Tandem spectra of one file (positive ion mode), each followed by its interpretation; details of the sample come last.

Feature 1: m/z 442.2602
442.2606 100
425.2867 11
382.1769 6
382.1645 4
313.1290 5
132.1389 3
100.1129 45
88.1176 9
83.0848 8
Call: By mass alone: 132.1389 C7H18NO+, 100.1129 C6H14N+, 83.0848 C6H11+. Tentative formulas, best first: C26H36NO5+ (57% of fragment height). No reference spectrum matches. Observed at 56 s.

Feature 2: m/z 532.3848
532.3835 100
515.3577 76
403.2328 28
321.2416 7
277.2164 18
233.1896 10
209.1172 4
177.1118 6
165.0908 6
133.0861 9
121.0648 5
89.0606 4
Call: [M+NH4]+ of C28H50O8, probably CC(C)(C)CC(C)(C)c1ccc(OCCOCCOCCOCCOCCOCCOCCO)cc1. Likely class: Benzene and substituted derivatives. Confidence 0.73. Observed at 70 s.
Structure candidates for C28H50O8 [M+NH4]+, most likely first: CC(C)(C)CC(C)(C)c1ccc(OCCOCCOCCOCCOCCOCCOCCO)cc1 (0.73); CCCCCC(C)(C)c1ccc(OCCOCCOCCOCCOCCOCCOCCO)cc1 (0.03); none of these (0.24)
Peaks: 532.3835 precursor; 515.3577 C28H51O8+ (loss of NH3); 403.2328 C20H35O8+ from *c1ccc(OCCOCCOCCOCCOCCOCCOCCO)cc1; 277.2164 C18H29O2+ from *CCOCCOc1ccc(C(C)(C)CC(C)(C)C)cc1; 233.1896 C16H25O+ from *CCOc1ccc(C(C)(C)CC(C)(C)C)cc1; 209.1172 C12H17O3+; 165.0908 C10H13O2+; 121.0648 C8H9O+

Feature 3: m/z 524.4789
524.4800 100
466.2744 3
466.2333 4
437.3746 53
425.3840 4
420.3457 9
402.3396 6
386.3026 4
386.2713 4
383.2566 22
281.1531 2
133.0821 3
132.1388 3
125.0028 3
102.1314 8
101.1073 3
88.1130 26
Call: By mass alone: 132.1388 C7H18NO+, 88.1130 C5H14N+. No confident formula. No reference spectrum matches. Observed at 51 s.

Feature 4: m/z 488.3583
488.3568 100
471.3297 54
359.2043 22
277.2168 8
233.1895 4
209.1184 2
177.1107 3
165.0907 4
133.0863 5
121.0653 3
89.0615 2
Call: Ion formula C26H50NO7+; adduct and structure open. A better scan would help confirm this. Observed at 60 s.

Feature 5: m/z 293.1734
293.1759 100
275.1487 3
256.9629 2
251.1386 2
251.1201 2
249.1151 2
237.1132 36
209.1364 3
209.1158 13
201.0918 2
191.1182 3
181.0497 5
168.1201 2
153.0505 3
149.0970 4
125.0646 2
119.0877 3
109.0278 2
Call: Best ion formula, uncertain: C17H25O4+. Confidence 0.52. Observed at 57 s.
Peaks: 293.1759 precursor; 237.1132 C13H17O4+ (loss of C4H8); 181.0497 C9H9O4+; 149.0970 C10H13O+; 109.0278 C6H5O2+

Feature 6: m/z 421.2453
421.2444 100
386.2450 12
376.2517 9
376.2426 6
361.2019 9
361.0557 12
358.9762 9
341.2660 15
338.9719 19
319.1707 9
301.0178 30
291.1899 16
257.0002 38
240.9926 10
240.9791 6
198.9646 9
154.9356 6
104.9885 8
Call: Best ion formula, uncertain: C21H33N4O5+. Another ion of the same compound would help confirm this. Observed at 50 s.

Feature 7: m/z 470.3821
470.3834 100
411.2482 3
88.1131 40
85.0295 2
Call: Tentative formulas, best first: C27H52NO5+ (78% of fragment height). If C27H52NO5+: peaks explained: 88.1131 C5H14N+, 85.0295 C4H5O2+. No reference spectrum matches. Observed at 74 s.

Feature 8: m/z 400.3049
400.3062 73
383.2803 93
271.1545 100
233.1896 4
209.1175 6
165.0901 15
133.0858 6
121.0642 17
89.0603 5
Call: [M+NH4]+ of C22H38O5; best candidate, uncertain: Triton X-45(n=4), CC(C)(C)CC(C)(C)c1ccc(OCCOCCOCCOCCO)cc1. Likely class: Benzene and substituted derivatives. Confidence 0.69. Observed at 75 s.
Structure candidates for C22H38O5 [M+NH4]+, most likely first: Triton X-45(n=4), CC(C)(C)CC(C)(C)c1ccc(OCCOCCOCCOCCO)cc1 (0.69); CCCCCC(C)(C)c1ccc(OCCOCCOCCOCCO)cc1 (0.03); none of these (0.28)
Peaks: 400.3062 precursor; 383.2803 C22H39O5+ (loss of NH3); 271.1545 C14H23O5+; 209.1175 C12H17O3+; 121.0642 C8H9O+

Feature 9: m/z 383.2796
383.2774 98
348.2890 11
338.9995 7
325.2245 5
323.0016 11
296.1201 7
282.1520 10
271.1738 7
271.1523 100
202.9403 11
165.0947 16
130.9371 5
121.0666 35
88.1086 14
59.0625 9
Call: Best ion formula, uncertain: C22H39O5+. A better scan would help confirm this. Observed at 77 s.

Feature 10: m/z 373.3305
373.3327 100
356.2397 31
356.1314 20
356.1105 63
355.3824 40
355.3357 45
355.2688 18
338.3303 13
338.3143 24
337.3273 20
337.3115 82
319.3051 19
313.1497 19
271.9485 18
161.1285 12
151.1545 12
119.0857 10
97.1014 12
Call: Best ion formula, uncertain: C22H45O4+. Observed at 75 s.

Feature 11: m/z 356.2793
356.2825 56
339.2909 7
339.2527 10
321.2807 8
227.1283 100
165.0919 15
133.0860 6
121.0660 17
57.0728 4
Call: [M+NH4]+ of C20H34O4; best candidate, uncertain: CC(C)(C)CC(C)(C)c1ccc(OCCOCCOCCO)cc1. Confidence 0.62. Observed at 75 s.
Structure candidates for C20H34O4 [M+NH4]+, most likely first: CC(C)(C)CC(C)(C)c1ccc(OCCOCCOCCO)cc1 (0.62); CCCCCC(C)(C)c1ccc(OCCOCCOCCO)cc1 (0.06); none of these (0.32)
Peaks: 356.2825 precursor; 339.2527 C20H35O4+ (loss of NH3); 227.1283 C12H19O4+; 165.0919 C10H13O2+; 121.0660 C8H9O+

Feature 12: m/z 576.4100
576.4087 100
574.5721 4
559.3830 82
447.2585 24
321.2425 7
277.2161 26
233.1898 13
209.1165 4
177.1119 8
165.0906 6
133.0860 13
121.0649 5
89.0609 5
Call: [M+NH4]+ of C30H54O9, probably Anapoe-X-114, CC(C)(C)CC(C)(C)c1ccc(OCCOCCOCCOCCOCCOCCOCCOCCO)cc1. Likely class: Benzene and substituted derivatives. Confidence 0.73. Observed at 66 s.
Structure candidates for C30H54O9 [M+NH4]+, most likely first: Anapoe-X-114, CC(C)(C)CC(C)(C)c1ccc(OCCOCCOCCOCCOCCOCCOCCOCCO)cc1 (0.73); CCCCCCCCc1ccc(OCCOCCOCCOCCOCCOCCOCCOCCO)cc1 (0.04); none of these (0.23)
Peaks: 576.4087 precursor; 559.3830 C30H55O9+ (loss of NH3); 447.2585 C22H39O9+ from *c1ccc(OCCOCCOCCOCCOCCOCCOCCOCCO)cc1; 277.2161 C18H29O2+ from *CCOCCOc1ccc(C(C)(C)CC(C)(C)C)cc1; 233.1898 C16H25O+ from *CCOc1ccc(C(C)(C)CC(C)(C)C)cc1; 209.1165 C12H17O3+; 177.1119 C8H17O4+ from *CCOCCOCCOCCO; 165.0906 C10H13O2+; 133.0860 C6H13O3+ from *CCOCCOCCO; 121.0649 C8H9O+; 89.0609 C4H9O2+ from *CCOCCO

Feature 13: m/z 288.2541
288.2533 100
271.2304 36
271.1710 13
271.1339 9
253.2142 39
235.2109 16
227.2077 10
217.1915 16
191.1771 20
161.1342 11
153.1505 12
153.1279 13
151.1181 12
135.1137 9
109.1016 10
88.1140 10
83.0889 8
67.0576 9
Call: Best ion formula, uncertain: C16H34NO3+. Observed at 54 s.

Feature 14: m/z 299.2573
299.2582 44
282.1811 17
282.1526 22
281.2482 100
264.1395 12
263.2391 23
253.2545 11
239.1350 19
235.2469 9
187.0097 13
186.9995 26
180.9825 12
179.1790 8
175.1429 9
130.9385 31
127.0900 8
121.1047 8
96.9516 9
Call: Ion formula C18H35O3+; adduct and structure open. Observed at 57 s.

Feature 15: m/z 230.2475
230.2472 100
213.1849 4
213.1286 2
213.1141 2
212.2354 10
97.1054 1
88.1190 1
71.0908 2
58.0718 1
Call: Best ion formula, uncertain: C14H32NO+. Observed at 57 s.

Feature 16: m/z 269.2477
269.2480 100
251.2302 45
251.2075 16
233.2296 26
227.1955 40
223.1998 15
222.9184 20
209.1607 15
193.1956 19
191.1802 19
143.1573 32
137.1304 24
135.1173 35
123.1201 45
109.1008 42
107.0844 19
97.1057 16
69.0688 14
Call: Best ion formula, uncertain: C17H33O2+. Observed at 62 s.

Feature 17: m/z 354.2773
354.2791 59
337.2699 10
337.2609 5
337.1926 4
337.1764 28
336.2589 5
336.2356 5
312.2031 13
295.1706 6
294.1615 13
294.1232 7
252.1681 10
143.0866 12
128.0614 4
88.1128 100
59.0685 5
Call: By mass alone: 143.0866 C11H11+, 88.1128 C5H14N+. Tentative formulas, best first: C24H36NO+ (26% of fragment height). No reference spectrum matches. Observed at 65 s.

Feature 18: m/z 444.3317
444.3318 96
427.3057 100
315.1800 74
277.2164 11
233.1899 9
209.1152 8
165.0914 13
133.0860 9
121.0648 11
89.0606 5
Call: [M+NH4]+ of C24H42O6, probably CC(C)(C)CC(C)(C)c1ccc(OCCOCCOCCOCCOCCO)cc1. Likely class: Benzene and substituted derivatives. Confidence 0.74. Observed at 68 s.
Structure candidates for C24H42O6 [M+NH4]+, most likely first: CC(C)(C)CC(C)(C)c1ccc(OCCOCCOCCOCCOCCO)cc1 (0.74); CCCCCC(C)(C)c1ccc(OCCOCCOCCOCCOCCO)cc1 (0.05); none of these (0.21)
Peaks: 444.3318 precursor; 427.3057 C24H43O6+ (loss of NH3); 315.1800 C16H27O6+ from *c1ccc(OCCOCCOCCOCCOCCO)cc1; 233.1899 C16H25O+ from *CCOc1ccc(C(C)(C)CC(C)(C)C)cc1; 165.0914 C10H13O2+; 121.0648 C8H9O+

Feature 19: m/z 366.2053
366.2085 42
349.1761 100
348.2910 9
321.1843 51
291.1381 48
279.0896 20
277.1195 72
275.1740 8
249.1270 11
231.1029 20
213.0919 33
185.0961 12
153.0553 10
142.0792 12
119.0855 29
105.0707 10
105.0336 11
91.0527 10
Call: Mass differences fit CH3NO to 321.1843. By mass alone: 153.0553 C8H9O3+, 119.0855 C9H11+, 105.0707 C8H9+. No confident formula. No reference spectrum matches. Observed at 50 s.

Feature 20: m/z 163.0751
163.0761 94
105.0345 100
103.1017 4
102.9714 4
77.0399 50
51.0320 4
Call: Ion C10H11O2+, likely [M+H]+ of C10H10O2; structure open. A better scan would help confirm this. Confidence 0.75. Observed at 54 s.
Structure candidates for C10H10O2 [M+H]+, most likely first: [6-(2-methoxyethenyl)cyclohexa-2,4-dien-1-ylidene]methanone, COC=CC1C=CC=CC1=C=O (0.11); 1-(7-methoxycyclohepta-1,3,4,6-tetraen-1-yl)ethanone, COC1=CC=C=CC=C1C(C)=O (0.10); Benzoylacetone, CC(=O)CC(=O)c1ccccc1 (0.08); cyclopropyl benzoate, O=C(OC1CC1)c1ccccc1 (0.03); none of these (0.68)
Peaks: 163.0761 precursor; 105.0345 C7H5O+ (loss of C3H6O)

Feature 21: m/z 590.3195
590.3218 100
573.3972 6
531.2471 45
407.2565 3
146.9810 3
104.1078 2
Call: Likely the lipid LPC 22:6 (C30H50NO7P, [M+Na]+). Confidence 0.74. Observed at 76 s.
Peaks: 590.3218 precursor; 531.2471 C27H41NaO7P+ (loss of C3H9N); 104.1078 C5H14NO+

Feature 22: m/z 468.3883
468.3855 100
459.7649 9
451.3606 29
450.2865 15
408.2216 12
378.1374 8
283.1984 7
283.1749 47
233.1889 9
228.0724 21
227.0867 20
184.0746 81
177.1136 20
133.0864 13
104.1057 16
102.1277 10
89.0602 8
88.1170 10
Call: By mass alone: 102.1277 C6H16N+, 89.0602 C4H9O2+. No confident formula. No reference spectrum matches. Observed at 57 s.

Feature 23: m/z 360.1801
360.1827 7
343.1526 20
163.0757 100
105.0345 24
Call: Tentatively Di(propylene glycol) dibenzoate, CC(COCC(C)OC(=O)c1ccccc1)OC(=O)c1ccccc1 or a related isomer (C20H22O5, [M+NH4]+). Confidence 0.58. Observed at 55 s.
Structure candidates for C20H22O5 [M+NH4]+, most likely first: Di(propylene glycol) dibenzoate, CC(COCC(C)OC(=O)c1ccccc1)OC(=O)c1ccccc1 (0.40); 3-(3-benzoyloxypropoxy)propyl benzoate, O=C(OCCCOCCCOC(=O)c1ccccc1)c1ccccc1 (0.08); 2-(2-benzoyloxypropoxy)propyl benzoate, CC(COC(=O)c1ccccc1)OCC(C)OC(=O)c1ccccc1 (0.04); 2-(1-benzoyloxypropan-2-yloxy)propyl benzoate, CC(COC(=O)c1ccccc1)OC(C)COC(=O)c1ccccc1 (0.03); none of these (0.45)
Peaks: 360.1827 precursor; 163.0757 C10H11O2+; 105.0345 C7H5O+

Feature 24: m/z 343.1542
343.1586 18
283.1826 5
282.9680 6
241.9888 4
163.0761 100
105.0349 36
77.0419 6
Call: [M+H]+ of C20H22O5; best candidate, uncertain: Di(propylene glycol) dibenzoate, CC(COCC(C)OC(=O)c1ccccc1)OC(=O)c1ccccc1. A better scan would help confirm this. Confidence 0.56. Observed at 55 s.
Structure candidates for C20H22O5 [M+H]+, most likely first: Di(propylene glycol) dibenzoate, CC(COCC(C)OC(=O)c1ccccc1)OC(=O)c1ccccc1 (0.56); 3-(3-benzoyloxypropoxy)propyl benzoate, O=C(OCCCOCCCOC(=O)c1ccccc1)c1ccccc1 (0.08); 2-(2-benzoyloxypropoxy)propyl benzoate, CC(COC(=O)c1ccccc1)OCC(C)OC(=O)c1ccccc1 (0.07); none of these (0.29)
Peaks: 343.1586 precursor; 163.0761 C10H11O2+

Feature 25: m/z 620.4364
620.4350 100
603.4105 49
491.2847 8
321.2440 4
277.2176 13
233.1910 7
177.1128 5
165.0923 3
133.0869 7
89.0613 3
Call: [M+NH4]+ of C32H58O10; best candidate, uncertain: Igepal CA, CC(C)(C)CC(C)(C)c1ccc(OCCOCCOCCOCCOCCOCCOCCOCCOCCO)cc1. Likely class: Benzene and substituted derivatives. Confidence 0.57. Observed at 58 s.
Structure candidates for C32H58O10 [M+NH4]+, most likely first: Igepal CA, CC(C)(C)CC(C)(C)c1ccc(OCCOCCOCCOCCOCCOCCOCCOCCOCCO)cc1 (0.57); CCCCCCCCc1ccc(OCCOCCOCCOCCOCCOCCOCCOCCOCCO)cc1 (0.13); none of these (0.30)
Peaks: 620.4350 precursor; 603.4105 C32H59O10+ (loss of NH3); 491.2847 C24H43O10+; 321.2440 C20H33O3+; 277.2176 C18H29O2+; 233.1910 C16H25O+; 177.1128 C8H17O4+; 165.0923 C10H13O2+; 133.0869 C6H13O3+

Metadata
Species: Mus musculus
Sample metadata: genotype: db/db; health: diabetic; enos background: +/+; material: kidney
Data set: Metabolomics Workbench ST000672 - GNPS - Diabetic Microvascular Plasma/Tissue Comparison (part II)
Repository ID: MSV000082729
